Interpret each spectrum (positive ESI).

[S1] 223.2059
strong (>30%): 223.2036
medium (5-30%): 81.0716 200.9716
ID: Ion formula C15H27O+; adduct and structure open. A better scan would help confirm this. RT 385 s.

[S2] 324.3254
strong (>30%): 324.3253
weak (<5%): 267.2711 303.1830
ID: Best ion formula, uncertain: C21H42NO+. A better scan would help confirm this. RT 387 s.

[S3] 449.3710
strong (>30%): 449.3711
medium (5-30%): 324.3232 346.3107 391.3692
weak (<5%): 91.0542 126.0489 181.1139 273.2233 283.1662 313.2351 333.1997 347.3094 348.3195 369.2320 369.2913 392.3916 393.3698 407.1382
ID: Ion formula C25H50N2NaO3+; adduct and structure open. This ion alone may not settle the call. RT 388 s.

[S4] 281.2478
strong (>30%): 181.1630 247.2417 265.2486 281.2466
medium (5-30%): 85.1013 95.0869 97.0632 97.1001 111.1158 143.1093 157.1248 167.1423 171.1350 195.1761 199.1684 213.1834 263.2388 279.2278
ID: Best ion formula, uncertain: C18H33O2+. RT 390 s.

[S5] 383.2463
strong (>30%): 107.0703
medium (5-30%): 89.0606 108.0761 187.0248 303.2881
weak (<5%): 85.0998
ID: [M+H]+ of C18H38O6S; probably 2-(2-tetradecoxyethoxy)ethyl hydrogen sulfate, CCCCCCCCCCCCCCOCCOCCOS(=O)(=O)O or a near isomer. Confidence 0.74. RT 391 s.
Ranked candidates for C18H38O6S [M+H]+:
  2-(2-tetradecoxyethoxy)ethyl hydrogen sulfate, CCCCCCCCCCCCCCOCCOCCOS(=O)(=O)O (0.74)
  something else (0.26)
Annotated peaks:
  m/z 85.0998 C6H13+
  m/z 89.0606 C4H9O2+
  m/z 107.0703 C4H11O3+
  m/z 303.2881 C18H39O3+ (loss of SO3)

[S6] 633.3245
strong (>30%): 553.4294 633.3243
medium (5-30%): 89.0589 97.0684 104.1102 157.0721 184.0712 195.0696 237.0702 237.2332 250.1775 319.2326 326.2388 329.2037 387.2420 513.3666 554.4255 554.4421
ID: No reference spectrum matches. No formula scored well. By mass alone: 89.0589 C4H9O2+. Commonly read as 89.0589 (polyethylene glycol unit), though other structures fit. RT 392 s.

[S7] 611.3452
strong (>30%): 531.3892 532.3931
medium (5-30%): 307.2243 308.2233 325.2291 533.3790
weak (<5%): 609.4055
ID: Likely formula C27H56O11S ([M+Na]+, ion C27H56NaO11S+). A better scan would help confirm this. Confidence 0.71. RT 392 s.
Ranked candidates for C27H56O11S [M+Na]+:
  CCCCCCCCCCCCCOCCOCCOCCOCCOCCOCCOCCOS(=O)(=O)O (0.42)
  something else (0.58)
Annotated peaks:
  m/z 531.3892 C27H56NaO8+ (loss of SO3)

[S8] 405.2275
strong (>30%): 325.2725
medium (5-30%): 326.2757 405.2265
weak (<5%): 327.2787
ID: Best ion formula, uncertain: C18H38NaO6S+. A better scan would help confirm this. Confidence 0.70. RT 393 s.
Ranked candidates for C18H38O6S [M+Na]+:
  2-(2-tetradecoxyethoxy)ethyl hydrogen sulfate, CCCCCCCCCCCCCCOCCOCCOS(=O)(=O)O (0.24)
  something else (0.76)
Annotated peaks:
  m/z 325.2725 C18H38NaO3+ (loss of SO3)
  m/z 405.2265 precursor

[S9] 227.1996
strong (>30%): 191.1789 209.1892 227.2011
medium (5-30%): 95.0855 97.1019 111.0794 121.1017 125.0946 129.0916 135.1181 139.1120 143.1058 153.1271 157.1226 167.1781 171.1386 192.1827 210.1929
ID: Tentatively delta-Tetradecalactone, CCCCCCCCCC1CCCC(=O)O1 or a related isomer (C14H26O2, [M+H]+). Confidence 0.51. RT 394 s.
Ranked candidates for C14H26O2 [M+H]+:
  delta-Tetradecalactone, CCCCCCCCCC1CCCC(=O)O1 (0.36)
  gamma-Tetradecalactone, CCCCCCCCCCC1CCC(=O)O1 (0.07)
  8-heptyloxocan-2-one, CCCCCCCC1CCCCCC(=O)O1 (0.04)
  something else (0.53)
Annotated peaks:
  m/z 95.0855 C7H11+
  m/z 97.1019 C7H13+
  m/z 111.0794 C7H11O+
  m/z 121.1017 C9H13+
  m/z 125.0946 C8H13O+
  m/z 129.0916 C7H13O2+ (loss of C7H14)
  m/z 139.1120 C9H15O+ (loss of C5H12O)
  m/z 143.1058 C8H15O2+ (loss of C6H12)
  m/z 153.1271 C10H17O+ (loss of C4H10O)
  m/z 157.1226 C9H17O2+ (loss of C5H10)
  m/z 167.1781 C12H23+ (loss of C2H4O2)
  m/z 171.1386 C10H19O2+ (loss of C4H8)
  m/z 191.1789 C14H23+ (loss of 2 H2O)
  m/z 209.1892 C14H25O+ (loss of H2O)
  m/z 227.2011 precursor

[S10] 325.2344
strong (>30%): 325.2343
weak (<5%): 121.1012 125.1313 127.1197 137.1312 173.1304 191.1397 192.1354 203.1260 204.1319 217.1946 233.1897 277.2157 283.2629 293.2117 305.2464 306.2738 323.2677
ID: Ion formula C19H33O4+; adduct and structure open. A better scan would help confirm this. RT 394 s.

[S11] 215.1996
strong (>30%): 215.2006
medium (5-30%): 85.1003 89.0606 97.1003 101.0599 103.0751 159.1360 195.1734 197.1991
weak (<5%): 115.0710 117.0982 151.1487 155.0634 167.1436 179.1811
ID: Likely formula C13H26O2 ([M+H]+, ion C13H27O2+). Confidence 0.88. RT 394 s.
Ranked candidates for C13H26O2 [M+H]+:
  Ethyl undecanoate, CCCCCCCCCCC(=O)OCC (0.38)
  Undecyl acetate, CCCCCCCCCCCOC(C)=O (0.06)
  something else (0.56)
Annotated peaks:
  m/z 85.1003 C6H13+
  m/z 97.1003 C7H13+
  m/z 101.0599 C5H9O2+
  m/z 103.0751 C5H11O2+
  m/z 151.1487 C11H19+ (loss of C2H8O2)
  m/z 167.1436 C11H19O+ (loss of C2H8O)
  m/z 215.2006 precursor

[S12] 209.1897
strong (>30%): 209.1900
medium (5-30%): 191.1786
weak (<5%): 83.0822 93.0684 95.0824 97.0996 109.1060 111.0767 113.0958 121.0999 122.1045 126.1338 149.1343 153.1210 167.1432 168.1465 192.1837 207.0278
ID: Likely formula C14H24O ([M+H]+, ion C14H25O+). Confidence 0.73. RT 395 s.
Annotated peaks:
  m/z 93.0684 C7H9+
  m/z 97.0996 C7H13+
  m/z 113.0958 C7H13O+ (loss of C7H12)
  m/z 121.0999 C9H13+ (loss of C5H12O)
  m/z 167.1432 C11H19O+ (loss of C3H6)
  m/z 191.1786 C14H23+ (loss of H2O)
  m/z 209.1900 precursor

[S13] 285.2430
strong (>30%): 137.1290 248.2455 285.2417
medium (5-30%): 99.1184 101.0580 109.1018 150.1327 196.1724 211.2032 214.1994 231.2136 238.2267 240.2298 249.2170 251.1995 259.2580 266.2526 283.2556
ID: Ion formula C17H33O3+; adduct and structure open. A better scan would help confirm this. RT 396 s.

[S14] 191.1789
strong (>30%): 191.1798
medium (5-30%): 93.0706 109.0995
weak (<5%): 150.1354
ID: Ion formula C14H23+; adduct and structure open. Possibly formed in the source. RT 396 s.

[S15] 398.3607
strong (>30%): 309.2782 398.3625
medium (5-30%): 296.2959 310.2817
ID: Tentatively CCCCCCCCC=CCCCCCCCC(=O)OCC[N+](C)(C)CCO or a related isomer (C24H48NO3, [M]+). A better scan would help confirm this. Confidence 0.52. RT 397 s.
Ranked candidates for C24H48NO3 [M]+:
  CCCCCCCCC=CCCCCCCCC(=O)OCC[N+](C)(C)CCO (0.52)
  something else (0.48)
Annotated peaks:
  m/z 296.2959 C19H38NO+
  m/z 309.2782 C20H37O2+ (loss of C4H11NO)
  m/z 398.3625 precursor

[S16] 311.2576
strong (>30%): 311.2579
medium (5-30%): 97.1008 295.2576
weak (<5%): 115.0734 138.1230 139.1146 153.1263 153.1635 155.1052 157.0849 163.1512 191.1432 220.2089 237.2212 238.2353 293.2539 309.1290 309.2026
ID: Likely formula C19H34O3 ([M+H]+, ion C19H35O3+). RT 398 s.

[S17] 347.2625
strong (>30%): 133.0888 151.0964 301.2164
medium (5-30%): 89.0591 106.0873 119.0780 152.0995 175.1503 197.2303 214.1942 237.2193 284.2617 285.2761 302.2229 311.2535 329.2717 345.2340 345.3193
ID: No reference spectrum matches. No formula scored well. By mass alone: 106.0873 C4H12NO2+, 89.0591 C4H9O2+. Commonly read as 89.0591 (polyethylene glycol unit), though other structures fit. RT 399 s.

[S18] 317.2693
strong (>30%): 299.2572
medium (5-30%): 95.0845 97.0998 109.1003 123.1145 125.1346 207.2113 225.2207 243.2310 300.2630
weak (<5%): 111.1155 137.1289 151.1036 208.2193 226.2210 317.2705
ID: Probably MG 15:0, C18H36O4, as [M+H]+. Confidence 0.79. RT 400 s.
Annotated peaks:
  m/z 95.0845 C7H11+
  m/z 97.0998 C7H13+
  m/z 109.1003 C8H13+
  m/z 111.1155 C8H15+
  m/z 207.2113 C15H27+
  m/z 225.2207 C15H29O+ (loss of C3H8O3)
  m/z 243.2310 C15H31O2+ (loss of C3H6O2)
  m/z 299.2572 C18H35O3+ (loss of H2O)
  m/z 317.2705 precursor

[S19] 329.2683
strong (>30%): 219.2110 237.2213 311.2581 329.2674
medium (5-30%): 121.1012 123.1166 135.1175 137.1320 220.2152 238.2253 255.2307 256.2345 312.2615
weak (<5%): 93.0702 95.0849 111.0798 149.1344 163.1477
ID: Probably MG 16:1, C19H36O4, as [M+H]+. Confidence 0.78. RT 401 s.
Annotated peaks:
  m/z 93.0702 C7H9+
  m/z 95.0849 C7H11+
  m/z 111.0798 C7H11O+
  m/z 121.1012 C9H13+
  m/z 123.1166 C9H15+
  m/z 135.1175 C10H15+
  m/z 137.1320 C10H17+
  m/z 163.1477 C12H19+
  m/z 219.2110 C16H27+
  m/z 237.2213 C16H29O+ (loss of C3H8O3)
  m/z 255.2307 C16H31O2+ (loss of C3H6O2)
  m/z 311.2581 C19H35O3+ (loss of H2O)
  m/z 329.2674 precursor

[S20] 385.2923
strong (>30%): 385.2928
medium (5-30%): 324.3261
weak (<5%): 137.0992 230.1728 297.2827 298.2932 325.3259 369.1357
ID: Ion formula C20H42NaO5+; adduct and structure open. This ion alone may not settle the call. RT 401 s.

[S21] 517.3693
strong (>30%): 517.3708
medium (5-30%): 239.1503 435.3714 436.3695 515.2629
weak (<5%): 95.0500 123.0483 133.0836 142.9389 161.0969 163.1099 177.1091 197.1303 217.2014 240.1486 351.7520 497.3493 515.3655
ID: Best ion formula, uncertain: C26H54NaO8+. This ion alone may not settle the call. RT 402 s.

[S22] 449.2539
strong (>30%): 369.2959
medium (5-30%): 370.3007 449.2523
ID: [M+Na]+ of C20H42O7S; probably 2-[2-(2-tetradecoxyethoxy)ethoxy]ethyl hydrogen sulfate, CCCCCCCCCCCCCCOCCOCCOCCOS(=O)(=O)O or a near isomer. Confidence 0.79. RT 402 s.
Ranked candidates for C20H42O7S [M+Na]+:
  2-[2-(2-tetradecoxyethoxy)ethoxy]ethyl hydrogen sulfate, CCCCCCCCCCCCCCOCCOCCOCCOS(=O)(=O)O (0.79)
  something else (0.21)
Annotated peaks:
  m/z 369.2959 C20H42NaO4+ (loss of SO3)
  m/z 449.2523 precursor

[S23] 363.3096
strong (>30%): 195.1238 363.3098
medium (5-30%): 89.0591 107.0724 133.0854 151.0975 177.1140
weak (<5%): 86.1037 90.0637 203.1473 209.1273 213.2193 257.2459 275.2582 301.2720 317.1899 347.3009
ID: Tentatively 3,6,9,12-Tetraoxatetracosan-1-ol, CCCCCCCCCCCCOCCOCCOCCOCCO or a related isomer (C20H42O5, [M+H]+). A better scan would help confirm this. Confidence 0.54. RT 403 s.
Ranked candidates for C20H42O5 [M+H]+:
  3,6,9,12-Tetraoxatetracosan-1-ol, CCCCCCCCCCCCOCCOCCOCCOCCO (0.17)
  something else (0.83)
Annotated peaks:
  m/z 195.1238 C8H19O5+
  m/z 213.2193 C14H29O+
  m/z 275.2582 C16H35O3+ (loss of C4H8O2)
  m/z 301.2720 C18H37O3+ (loss of C2H6O2)
  m/z 363.3098 precursor

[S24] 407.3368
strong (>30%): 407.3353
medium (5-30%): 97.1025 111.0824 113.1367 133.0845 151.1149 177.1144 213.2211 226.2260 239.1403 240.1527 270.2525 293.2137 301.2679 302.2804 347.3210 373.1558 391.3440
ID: Ion formula C22H47O6+; adduct and structure open. A better scan would help confirm this. RT 403 s.

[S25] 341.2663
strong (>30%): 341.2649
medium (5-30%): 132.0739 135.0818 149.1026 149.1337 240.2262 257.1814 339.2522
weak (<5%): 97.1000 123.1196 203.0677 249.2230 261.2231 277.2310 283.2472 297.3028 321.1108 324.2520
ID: Best ion formula, uncertain: C20H37O4+. A better scan would help confirm this. RT 404 s.

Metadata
Organism or sample type: Homo sapiens
Mass spectrometer: maXis
Preparation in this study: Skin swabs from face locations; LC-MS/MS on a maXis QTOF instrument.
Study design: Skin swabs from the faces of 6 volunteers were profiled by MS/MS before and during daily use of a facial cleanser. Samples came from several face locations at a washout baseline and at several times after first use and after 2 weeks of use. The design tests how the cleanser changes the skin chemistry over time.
Material: facial skin swab
Treatment: Colgate facial cleanser
Time: day 14, 4 hours after use
Title: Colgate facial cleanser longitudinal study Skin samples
Tags: Facial cleanser, skin, temporal
